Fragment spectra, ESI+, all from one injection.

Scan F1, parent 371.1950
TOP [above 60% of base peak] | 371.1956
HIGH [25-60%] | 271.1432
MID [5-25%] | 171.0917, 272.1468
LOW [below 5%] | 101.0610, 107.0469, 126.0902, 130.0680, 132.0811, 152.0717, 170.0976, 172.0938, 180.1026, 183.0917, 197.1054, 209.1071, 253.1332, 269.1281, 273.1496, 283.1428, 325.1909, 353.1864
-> Likely formula C21H26N2O4 ([M+H]+, ion C21H27N2O4+). It comes off at 256 s.
Peak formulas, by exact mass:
171.0917 = C11H11N2+
209.1071 = C14H13N2+
253.1332 = C16H17N2O+
271.1432 = C16H19N2O2+
371.1956 = C21H27N2O4+ (precursor)

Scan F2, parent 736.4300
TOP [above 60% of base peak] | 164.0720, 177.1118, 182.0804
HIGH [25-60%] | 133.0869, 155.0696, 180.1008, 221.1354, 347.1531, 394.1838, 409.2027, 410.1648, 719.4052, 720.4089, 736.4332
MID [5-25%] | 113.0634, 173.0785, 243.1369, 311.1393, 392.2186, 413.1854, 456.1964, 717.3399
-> Tentative composition C32H66NO17+. A better scan would help confirm this. It comes off at 251 s.
Peak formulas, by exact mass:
133.0869 = C6H13O3+
155.0696 = C8H11O3+
177.1118 = C8H17O4+
180.1008 = C10H14NO2+
182.0804 = C9H12NO3+
243.1369 = C16H19O2+
347.1531 = C12H27O11+
392.2186 = C22H32O6+•
719.4052 = C32H63O17+ (NH3 lost)
736.4332 = C32H66NO17+ (precursor)

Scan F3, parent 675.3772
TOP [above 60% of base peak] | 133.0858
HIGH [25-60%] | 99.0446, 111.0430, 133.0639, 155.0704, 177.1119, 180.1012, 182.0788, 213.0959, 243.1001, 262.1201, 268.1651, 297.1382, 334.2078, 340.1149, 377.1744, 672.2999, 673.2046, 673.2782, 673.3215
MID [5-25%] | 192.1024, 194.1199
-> Tentative composition C30H59O16+. This ion alone may not settle the call. It comes off at 241 s.

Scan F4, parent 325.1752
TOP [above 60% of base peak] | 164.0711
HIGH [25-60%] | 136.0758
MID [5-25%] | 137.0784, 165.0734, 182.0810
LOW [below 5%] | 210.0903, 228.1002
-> Likely formula C16H24N2O5 ([M+H]+, ion C16H25N2O5+). A better scan would help confirm this. It comes off at 250 s.
Peak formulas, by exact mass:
136.0758 = C8H10NO+
164.0711 = C9H10NO2+
182.0810 = C9H12NO3+
210.0903 = C14H12NO+

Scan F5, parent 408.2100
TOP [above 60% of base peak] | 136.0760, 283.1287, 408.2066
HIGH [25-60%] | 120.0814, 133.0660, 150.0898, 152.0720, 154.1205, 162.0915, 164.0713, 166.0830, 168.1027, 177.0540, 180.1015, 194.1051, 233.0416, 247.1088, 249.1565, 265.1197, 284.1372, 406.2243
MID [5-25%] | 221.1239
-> Small ions: 168.1027 C9H14NO2+, 136.0760 C8H10NO+, 120.0814 C8H10N+. It comes off at 239 s.

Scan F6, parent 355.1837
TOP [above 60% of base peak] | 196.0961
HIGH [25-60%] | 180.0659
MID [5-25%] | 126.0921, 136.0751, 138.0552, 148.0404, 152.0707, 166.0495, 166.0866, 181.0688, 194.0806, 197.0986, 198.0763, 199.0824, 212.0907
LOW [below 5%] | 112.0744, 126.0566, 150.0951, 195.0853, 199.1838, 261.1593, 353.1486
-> Tentative composition C17H27N2O6+. A better scan would help confirm this. It comes off at 241 s.
Peak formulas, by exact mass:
126.0921 = C7H12NO+
136.0751 = C8H10NO+
138.0552 = C7H8NO2+
152.0707 = C8H10NO2+
166.0495 = C8H8NO3+
166.0866 = C9H12NO2+
180.0659 = C9H10NO3+
194.0806 = C10H12NO3+
196.0961 = C10H14NO3+
198.0763 = C9H12NO4+
212.0907 = C10H14NO4+
261.1593 = C15H21N2O2+ (C2H6O4 lost)

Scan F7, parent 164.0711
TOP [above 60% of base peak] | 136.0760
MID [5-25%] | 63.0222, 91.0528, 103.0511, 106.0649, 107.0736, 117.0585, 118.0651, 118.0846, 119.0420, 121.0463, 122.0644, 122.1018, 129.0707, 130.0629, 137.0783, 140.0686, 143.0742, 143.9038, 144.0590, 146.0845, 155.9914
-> Likely formula C9H9NO2 ([M+H]+, ion C9H10NO2+). A better scan would help confirm this. It comes off at 247 s.
Peak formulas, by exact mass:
63.0222 = C5H3+
106.0649 = C7H8N+ (C2H2O2 lost)
118.0651 = C8H8N+ (CH2O2 lost)
136.0760 = C8H10NO+ (CO lost)

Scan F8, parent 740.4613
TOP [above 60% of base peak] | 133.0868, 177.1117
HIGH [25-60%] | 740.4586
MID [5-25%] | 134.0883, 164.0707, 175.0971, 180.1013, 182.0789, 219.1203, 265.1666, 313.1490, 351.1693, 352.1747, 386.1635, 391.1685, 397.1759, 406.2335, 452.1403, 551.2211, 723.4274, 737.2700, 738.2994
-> Tentative composition C32H70NO17+. It comes off at 257 s.
Peak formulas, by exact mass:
133.0868 = C6H13O3+
164.0707 = C9H10NO2+
175.0971 = C8H15O4+
177.1117 = C8H17O4+
180.1013 = C10H14NO2+
265.1666 = C15H23NO3+•
313.1490 = C12H25O9+
351.1693 = C18H25NO6+•
352.1747 = C18H26NO6+
386.1635 = C14H28NO11+
406.2335 = C23H34O6+•
740.4586 = C32H70NO17+ (precursor)

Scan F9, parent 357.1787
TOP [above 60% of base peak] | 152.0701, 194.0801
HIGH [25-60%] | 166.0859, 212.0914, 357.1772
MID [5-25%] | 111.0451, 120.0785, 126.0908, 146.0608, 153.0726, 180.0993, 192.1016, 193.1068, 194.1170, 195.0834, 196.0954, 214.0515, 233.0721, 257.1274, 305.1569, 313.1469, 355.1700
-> Tentative composition C20H25N2O4+. A better scan would help confirm this. It comes off at 240 s.
Peak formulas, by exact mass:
126.0908 = C7H12NO+
146.0608 = C9H8NO+
152.0701 = C8H10NO2+
166.0859 = C9H12NO2+
192.1016 = C11H14NO2+
194.0801 = C10H12NO3+
194.1170 = C11H16NO2+
212.0914 = C10H14NO4+
257.1274 = C15H17N2O2+

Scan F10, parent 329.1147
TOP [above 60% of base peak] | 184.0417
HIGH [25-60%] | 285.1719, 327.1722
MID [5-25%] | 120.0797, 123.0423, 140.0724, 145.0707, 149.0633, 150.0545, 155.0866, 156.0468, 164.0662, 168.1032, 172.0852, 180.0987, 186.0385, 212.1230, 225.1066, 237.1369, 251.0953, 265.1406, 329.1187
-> No confident match or formula. It comes off at 239 s.

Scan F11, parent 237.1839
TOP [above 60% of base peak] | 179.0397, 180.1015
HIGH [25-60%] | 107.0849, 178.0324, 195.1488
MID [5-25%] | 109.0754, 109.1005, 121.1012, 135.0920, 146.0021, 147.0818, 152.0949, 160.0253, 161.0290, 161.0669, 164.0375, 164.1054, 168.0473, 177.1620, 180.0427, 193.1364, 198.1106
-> Tentative composition C15H25O2+. Some main peaks are unassigned, so the spectrum may be mixed. It comes off at 244 s.

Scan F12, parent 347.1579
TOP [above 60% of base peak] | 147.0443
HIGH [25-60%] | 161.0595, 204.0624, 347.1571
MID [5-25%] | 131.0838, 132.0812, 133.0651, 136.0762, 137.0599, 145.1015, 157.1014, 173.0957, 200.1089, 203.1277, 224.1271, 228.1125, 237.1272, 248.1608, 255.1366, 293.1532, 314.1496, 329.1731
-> Small ions: 157.1014 C12H13+, 145.1015 C11H13+, 136.0762 C8H10NO+, 132.0812 C9H10N+. It comes off at 249 s.

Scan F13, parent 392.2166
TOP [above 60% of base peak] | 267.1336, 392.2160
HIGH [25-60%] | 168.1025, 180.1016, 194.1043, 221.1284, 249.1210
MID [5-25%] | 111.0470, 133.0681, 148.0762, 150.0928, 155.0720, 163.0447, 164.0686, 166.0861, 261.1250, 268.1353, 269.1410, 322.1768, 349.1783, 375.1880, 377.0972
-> Tentative composition C20H30N3O5+. It comes off at 252 s.
Peak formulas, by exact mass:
148.0762 = C9H10NO+
155.0720 = C11H9N+•
166.0861 = C9H12NO2+
168.1025 = C9H14NO2+
180.1016 = C10H14NO2+
194.1043 = C10H14N2O2+•
221.1284 = C12H17N2O2+
261.1250 = C17H15N3+•
267.1336 = C13H19N2O4+
322.1768 = C16H24N3O4+ (C4H6O lost)
392.2160 = C20H30N3O5+ (precursor)
Chance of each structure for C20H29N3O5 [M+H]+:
O=C(CC1OC(CNC(=O)NC2CCCCC2)C(O)C1O)Nc1ccccc1: 38%
other: 62%

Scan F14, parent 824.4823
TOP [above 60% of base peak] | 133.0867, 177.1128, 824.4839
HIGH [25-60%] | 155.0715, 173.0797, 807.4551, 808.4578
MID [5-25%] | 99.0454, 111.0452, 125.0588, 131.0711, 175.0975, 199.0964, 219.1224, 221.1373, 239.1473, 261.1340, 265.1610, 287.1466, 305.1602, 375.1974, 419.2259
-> Tentative composition C36H74NO19+. It comes off at 258 s.
Peak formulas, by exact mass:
125.0588 = C7H9O2+
131.0711 = C6H11O3+
133.0867 = C6H13O3+
173.0797 = C8H13O4+
175.0975 = C8H15O4+
177.1128 = C8H17O4+
199.0964 = C10H15O4+
219.1224 = C10H19O5+
221.1373 = C10H21O5+
261.1340 = C12H21O6+
305.1602 = C14H25O7+
419.2259 = C20H35O9+
807.4551 = C36H71O19+ (NH3 lost)
824.4839 = C36H74NO19+ (precursor)

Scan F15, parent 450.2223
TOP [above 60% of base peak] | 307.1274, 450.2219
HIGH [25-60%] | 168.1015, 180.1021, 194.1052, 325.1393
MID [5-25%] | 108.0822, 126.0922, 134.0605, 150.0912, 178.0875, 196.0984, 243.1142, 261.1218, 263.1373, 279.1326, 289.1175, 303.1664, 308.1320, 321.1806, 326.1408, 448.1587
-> Neutral losses: C5H7NO3 to 321.1806. Small ions: 126.0922 C7H12NO+. It comes off at 245 s.

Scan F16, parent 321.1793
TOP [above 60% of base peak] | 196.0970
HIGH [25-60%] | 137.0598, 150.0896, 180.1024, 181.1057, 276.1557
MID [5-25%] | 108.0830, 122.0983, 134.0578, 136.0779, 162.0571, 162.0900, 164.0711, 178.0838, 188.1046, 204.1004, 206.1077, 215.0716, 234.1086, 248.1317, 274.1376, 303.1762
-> Tentative composition C17H25N2O4+. A better scan would help confirm this. It comes off at 252 s.

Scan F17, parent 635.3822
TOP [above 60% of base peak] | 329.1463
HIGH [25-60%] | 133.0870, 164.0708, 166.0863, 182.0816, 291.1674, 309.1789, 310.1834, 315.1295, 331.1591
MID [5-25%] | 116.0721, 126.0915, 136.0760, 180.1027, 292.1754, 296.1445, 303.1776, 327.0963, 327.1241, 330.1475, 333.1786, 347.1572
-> Tentative composition C28H59O15+. A better scan would help confirm this. Some main peaks are unassigned, so the spectrum may be mixed. It comes off at 244 s.

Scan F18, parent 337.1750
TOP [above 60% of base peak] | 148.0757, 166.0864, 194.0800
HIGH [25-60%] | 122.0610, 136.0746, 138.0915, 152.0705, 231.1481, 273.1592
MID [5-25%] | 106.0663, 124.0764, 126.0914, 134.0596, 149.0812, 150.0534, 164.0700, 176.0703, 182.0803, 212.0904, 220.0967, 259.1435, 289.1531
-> Tentative composition C17H25N2O5+. It comes off at 255 s.
Peak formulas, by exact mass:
122.0610 = C7H8NO+
124.0764 = C7H10NO+
126.0914 = C7H12NO+
134.0596 = C8H8NO+
138.0915 = C8H12NO+
148.0757 = C9H10NO+
152.0705 = C8H10NO2+
164.0700 = C9H10NO2+
166.0864 = C9H12NO2+
176.0703 = C10H10NO2+
182.0803 = C9H12NO3+
194.0800 = C10H12NO3+
212.0904 = C10H14NO4+
220.0967 = C12H14NO3+
231.1481 = C14H19N2O+
259.1435 = C15H19N2O2+ (C2H6O3 lost)
273.1592 = C16H21N2O2+ (CH2O2 + H2O lost)
289.1531 = C16H21N2O3+ (CH4O2 lost)

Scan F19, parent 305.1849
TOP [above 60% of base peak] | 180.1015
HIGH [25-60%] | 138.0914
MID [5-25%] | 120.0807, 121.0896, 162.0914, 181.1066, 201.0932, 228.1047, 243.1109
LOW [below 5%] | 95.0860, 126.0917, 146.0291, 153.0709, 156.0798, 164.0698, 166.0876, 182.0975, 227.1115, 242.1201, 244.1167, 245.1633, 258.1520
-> Likely formula C17H24N2O3 ([M+H]+, ion C17H25N2O3+). A better scan would help confirm this. It comes off at 260 s.
Peak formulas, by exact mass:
120.0807 = C8H10N+
138.0914 = C8H12NO+
156.0798 = C11H10N+
162.0914 = C10H12NO+
180.1015 = C10H14NO2+

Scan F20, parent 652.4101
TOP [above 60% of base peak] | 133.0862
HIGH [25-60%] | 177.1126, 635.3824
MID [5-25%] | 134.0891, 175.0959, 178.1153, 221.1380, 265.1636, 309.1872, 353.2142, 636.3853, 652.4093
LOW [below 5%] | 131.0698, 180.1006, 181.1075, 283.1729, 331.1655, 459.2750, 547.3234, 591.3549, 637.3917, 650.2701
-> Likely HO-PEG14-OH, OCCOCCOCCOCCOCCOCCOCCOCCOCCOCCOCCOCCOCCOCCO (C28H58O15, [M+NH4]+). It comes off at 242 s.
Peak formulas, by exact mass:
131.0698 = C6H11O3+
133.0862 = C6H13O3+
175.0959 = C8H15O4+
177.1126 = C8H17O4+
221.1380 = C10H21O5+
265.1636 = C12H25O6+
635.3824 = C28H59O15+ (NH3 lost)
652.4093 = C28H62NO15+ (precursor)
Chance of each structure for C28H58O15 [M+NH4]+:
HO-PEG14-OH, OCCOCCOCCOCCOCCOCCOCCOCCOCCOCCOCCOCCOCCOCCO: 83%
other: 17%

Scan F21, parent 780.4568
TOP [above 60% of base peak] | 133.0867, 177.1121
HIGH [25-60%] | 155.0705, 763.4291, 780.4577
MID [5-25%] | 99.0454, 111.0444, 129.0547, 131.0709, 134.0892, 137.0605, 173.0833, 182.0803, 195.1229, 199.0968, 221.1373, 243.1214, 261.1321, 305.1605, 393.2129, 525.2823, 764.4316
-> Neutral losses: NH3 to 763.4291. Small ions: 155.0705 C8H11O3+, 137.0605 C8H9O2+, 133.0867 C6H13O3+, 131.0709 C6H11O3+, 111.0444 C6H7O2+. It comes off at 253 s.

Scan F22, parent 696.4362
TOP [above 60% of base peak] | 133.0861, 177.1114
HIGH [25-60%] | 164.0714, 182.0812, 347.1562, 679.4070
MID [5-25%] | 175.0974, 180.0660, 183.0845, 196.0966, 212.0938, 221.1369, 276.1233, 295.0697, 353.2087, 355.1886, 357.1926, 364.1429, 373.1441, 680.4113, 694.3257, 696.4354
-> Tentative composition C30H66NO16+. Likely class: Organooxygen compounds. It comes off at 252 s.
Peak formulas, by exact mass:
133.0861 = C6H13O3+
164.0714 = C9H10NO2+
175.0974 = C8H15O4+
177.1114 = C8H17O4+
180.0660 = C9H10NO3+
182.0812 = C9H12NO3+
196.0966 = C10H14NO3+
276.1233 = C15H18NO4+
295.0697 = C13H13NO7+•
347.1562 = C12H27O11+
355.1886 = C22H27O4+
364.1429 = C11H26NO12+
679.4070 = C30H63O16+ (NH3 lost)
696.4354 = C30H66NO16+ (precursor)

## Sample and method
Organism: Homo sapiens
Mass spectrometer: maXis
Sample: material: gastrointestinal mucosal biopsy or stool; method: aqueous extract, maXis
Project: Human dataset
